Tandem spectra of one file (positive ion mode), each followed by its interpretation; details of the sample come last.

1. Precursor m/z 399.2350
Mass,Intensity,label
84.0434,3,C4H6NO+
86.0950,25,C5H12N+
110.0695,2,C5H8N3+
116.0692,5,
129.1017,8,C6H13N2O+
133.0599,20,C4H9N2O3+
157.0943,2,
158.0915,6,C6H12N3O2+
171.1118,11,C8H15N2O2+
175.1187,6,C6H15N4O2+
197.1288,7,C10H17N2O2+
213.1256,2,
225.1605,3,C12H21N2O2+
229.1193,2,C10H17N2O4+
232.1284,13,C9H18N3O4+
242.1846,2,C12H24N3O2+
270.1797,9,C13H24N3O3+
271.1820,2,
289.1495,6,C11H21N4O5+
382.2057,3,C17H28N5O5+ loss of NH3
385.2061,3,
399.2350,100,C17H31N6O5+ (precursor)
Result: Best ion formula, uncertain: C17H31N6O5+. Retention 0.8 min.

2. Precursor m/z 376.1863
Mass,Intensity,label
86.0947,24,C5H12N+
116.0697,19,C5H10NO2+
119.0490,3,
129.1013,9,C6H13N2O+
136.0743,33,C8H10NO+
143.1163,7,C7H15N2O+
157.0970,9,C7H13N2O2+
171.1127,20,C8H15N2O2+
199.1776,3,
205.1178,26,C8H17N2O4+
225.1581,5,C12H21N2O2+
233.1280,100,C13H17N2O2+
234.1304,12,
242.1866,3,
261.1231,57,C14H17N2O3+
262.1305,10,
270.1814,14,
279.1324,22,C14H19N2O4+ loss of C5H7NO
376.1859,15,C19H26N3O5+ (precursor)
Result: Tentatively Pro-Tyr-Pro, O=C(NC(Cc1ccc(O)cc1)C(=O)N1CCCC1C(=O)O)C1CCCN1 or a related isomer (C19H25N3O5, [M+H]+). Retention 0.9 min.
Ranked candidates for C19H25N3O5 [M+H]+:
- Pro-Tyr-Pro, O=C(NC(Cc1ccc(O)cc1)C(=O)N1CCCC1C(=O)O)C1CCCN1: 0.17
- other: 0.83

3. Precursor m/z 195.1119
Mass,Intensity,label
84.0784,4,
86.0949,2,C5H12N+
98.0586,13,C5H8NO+ loss of C5H7NO
110.0701,5,
112.1102,5,C7H14N+ loss of C3HNO2
116.0689,5,C5H10NO2+ loss of C5H5N
120.0310,1,
120.0810,6,C8H10N+ loss of C2H5NO2
125.0872,3,
129.1024,5,C6H13N2O+ loss of C4H2O
139.0841,1,
151.1302,1,
154.0739,2,
156.0761,1,
159.0527,1,
164.0845,2,
166.0883,1,
169.1328,4,
172.0686,3,
175.1239,2,
177.0987,2,
195.1123,100,C10H15N2O2+ (precursor)
Result: Composition C10H15N2O2+; not identified further. A better scan would help confirm this. Retention 0.9 min.

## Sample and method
Organism: Escherichia coli
MS platform: maXis 4G
Study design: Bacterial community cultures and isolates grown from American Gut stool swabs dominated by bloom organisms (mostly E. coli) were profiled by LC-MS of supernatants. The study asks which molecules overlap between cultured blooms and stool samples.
Medium: tryptic soy broth
Material: culture supernatant
Extract: solid-phase extraction, methanol eluate
Project: AMG Bloom Attack
Keywords: bacteria, cultures, bloom
MassIVE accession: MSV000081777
